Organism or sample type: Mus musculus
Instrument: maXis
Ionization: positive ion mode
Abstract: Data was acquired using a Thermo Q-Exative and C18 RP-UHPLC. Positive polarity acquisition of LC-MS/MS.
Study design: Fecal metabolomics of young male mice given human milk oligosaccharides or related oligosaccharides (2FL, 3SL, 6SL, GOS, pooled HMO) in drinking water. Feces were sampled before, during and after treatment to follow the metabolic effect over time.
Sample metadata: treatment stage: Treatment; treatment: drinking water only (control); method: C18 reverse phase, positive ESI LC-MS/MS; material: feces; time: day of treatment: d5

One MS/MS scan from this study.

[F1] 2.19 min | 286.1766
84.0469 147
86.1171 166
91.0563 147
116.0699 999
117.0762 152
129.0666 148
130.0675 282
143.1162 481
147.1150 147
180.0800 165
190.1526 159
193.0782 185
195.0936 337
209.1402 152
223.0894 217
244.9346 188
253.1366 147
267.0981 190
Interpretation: Best ion formula, uncertain: C13H24N3O4+. This scan alone may not settle the call. Much of the strong signal is not assigned to this ion.
